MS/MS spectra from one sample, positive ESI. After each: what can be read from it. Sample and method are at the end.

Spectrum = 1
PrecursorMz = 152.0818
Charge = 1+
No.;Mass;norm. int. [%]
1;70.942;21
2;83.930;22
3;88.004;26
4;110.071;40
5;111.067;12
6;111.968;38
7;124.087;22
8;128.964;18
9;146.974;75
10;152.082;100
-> Ion formula probably C7H10N3O+. Elutes at 713 s.

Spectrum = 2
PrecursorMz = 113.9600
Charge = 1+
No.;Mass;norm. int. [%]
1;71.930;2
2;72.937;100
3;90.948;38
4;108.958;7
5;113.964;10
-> Reads as inorganic or metal-containing ion. Estimated probability 0.80. Elutes at 491 s.

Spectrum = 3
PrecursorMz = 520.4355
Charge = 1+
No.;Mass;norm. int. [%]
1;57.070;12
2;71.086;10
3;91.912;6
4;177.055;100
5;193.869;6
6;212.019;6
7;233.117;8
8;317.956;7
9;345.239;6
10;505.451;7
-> C32H58NO4+; most likely C32H54O4 as [M+NH4]+. No structure assigned. Class: Cinnamic acids and derivatives. A better scan would help confirm this. Estimated probability 0.88. Elutes at 606 s.
Fragment ions: m/z 233.117 C14H17O3+ | m/z 177.055 C10H9O3+ | m/z 71.086 C5H11+ | m/z 57.070 C4H9+
Chance of each structure for C32H54O4 [M+NH4]+: Docosyl trans-ferulate, CCCCCCCCCCCCCCCCCCCCCCOC(=O)C=Cc1ccc(O)c(OC)c1, p=10% | docosyl (E)-3-(3-hydroxy-4-methoxyphenyl)prop-2-enoate, CCCCCCCCCCCCCCCCCCCCCCOC(=O)C=Cc1ccc(OC)c(O)c1 (in silico), p=3% | not listed, p=87%

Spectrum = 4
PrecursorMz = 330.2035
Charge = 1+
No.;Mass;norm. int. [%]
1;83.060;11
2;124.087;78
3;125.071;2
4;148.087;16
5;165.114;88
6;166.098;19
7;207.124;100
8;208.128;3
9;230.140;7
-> Ion formula probably C16H24N7O+. Another ion of the same compound would help confirm this. Estimated probability 0.51. Elutes at 709 s.
Fragment ions: m/z 230.140 C12H16N5+ | m/z 207.124 C10H15N4O+ | m/z 166.098 C8H12N3O+ | m/z 165.114 C8H13N4+ | m/z 148.087 C8H10N3+ | m/z 124.087 C6H10N3+ | m/z 83.060 C4H7N2+

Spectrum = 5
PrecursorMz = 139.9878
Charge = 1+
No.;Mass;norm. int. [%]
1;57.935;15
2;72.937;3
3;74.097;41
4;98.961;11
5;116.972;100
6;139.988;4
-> Reads as inorganic or metal-containing ion. A better scan would help confirm this. Estimated probability 0.78. Elutes at 443 s.

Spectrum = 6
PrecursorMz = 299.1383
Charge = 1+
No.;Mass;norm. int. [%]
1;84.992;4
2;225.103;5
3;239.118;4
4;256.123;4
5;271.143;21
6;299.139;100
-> C17H19N2O3+; most likely C17H18N2O3 as [M+H]+. No structure assigned. Estimated probability 0.72. Elutes at 528 s.
Fragment ions: m/z 299.139 precursor | m/z 271.143 C16H19N2O2+ (CO lost) | m/z 239.118 C15H15N2O+ (C2H4O2 lost) | m/z 84.992 C3HO3+
Chance of each structure for C17H18N2O3 [M+H]+: COC(=O)N1C(=O)C(=Cc2[nH]c(C)cc2C)C2=CCCC=C21, p=33% | C=CNc1ccc(-c2ccc(NC=O)c(OC)c2)cc1OC, p=9% | COC(=O)Cc1ccc(-n2nc(C)c3c2CCCC3=O)cc1, p=5% | not listed, p=53%

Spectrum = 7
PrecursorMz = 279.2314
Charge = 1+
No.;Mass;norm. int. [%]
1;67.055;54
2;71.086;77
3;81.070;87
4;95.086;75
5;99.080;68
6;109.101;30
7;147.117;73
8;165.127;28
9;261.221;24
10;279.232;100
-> The ion is C18H31O2+. Estimated probability 1.00. Elutes at 474 s.
Fragment ions: m/z 279.232 precursor | m/z 261.221 C18H29O+ (H2O lost) | m/z 165.127 C11H17O+ | m/z 147.117 C11H15+ | m/z 109.101 C8H13+ | m/z 99.080 C6H11O+ | m/z 95.086 C7H11+ | m/z 81.070 C6H9+ | m/z 71.086 C5H11+ | m/z 67.055 C5H7+

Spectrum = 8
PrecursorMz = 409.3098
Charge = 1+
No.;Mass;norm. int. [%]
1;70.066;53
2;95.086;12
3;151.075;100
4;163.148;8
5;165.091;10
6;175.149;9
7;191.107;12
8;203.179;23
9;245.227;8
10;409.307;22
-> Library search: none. Formula: undetermined. Fragments with one fitting formula: 163.148 C12H19+, 95.086 C7H11+, 70.066 C4H8N+. Commonly read as 70.066 (proline immonium), though other structures fit. Elutes at 416 s.

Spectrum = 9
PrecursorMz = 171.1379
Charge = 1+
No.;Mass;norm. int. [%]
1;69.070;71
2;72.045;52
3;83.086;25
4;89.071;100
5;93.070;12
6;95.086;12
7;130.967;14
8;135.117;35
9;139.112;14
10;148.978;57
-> C10H19O2+; most likely C10H18O2 as [M+H]+. No structure assigned. Elutes at 447 s.

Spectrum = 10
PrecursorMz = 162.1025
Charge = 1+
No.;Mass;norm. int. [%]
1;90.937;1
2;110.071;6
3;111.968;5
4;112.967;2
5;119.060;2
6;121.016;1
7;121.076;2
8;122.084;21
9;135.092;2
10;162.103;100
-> C9H12N3+; most likely C9H11N3 as [M+H]+. No structure assigned. Estimated probability 0.76. Elutes at 704 s.
Fragment ions: m/z 162.103 precursor | m/z 135.092 C8H11N2+ (HCN lost) | m/z 122.084 C7H10N2+• | m/z 121.076 C7H9N2+ (C2H3N lost) | m/z 119.060 C7H7N2+ (C2H5N lost) | m/z 110.071 C5H8N3+ (C4H4 lost)

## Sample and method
Sample origin: Mus musculus
Instrument: Q Exactive
Preparation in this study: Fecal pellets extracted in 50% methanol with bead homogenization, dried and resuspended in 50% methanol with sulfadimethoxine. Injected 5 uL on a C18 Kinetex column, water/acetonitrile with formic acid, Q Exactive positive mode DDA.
Strain: C57BL/6N
Time: day 48
Material: feces
Setting: normal light:dark cycle
Method: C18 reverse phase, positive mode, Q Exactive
Social defeat: SHC
Treatment: vehicle (borate-buffered saline)
Latitude and longitude as deposited: 40.10 N, 107.25 W
Data set: ONR Primary - Stool
Keywords: GNPS, stool, sleep, metabolomics
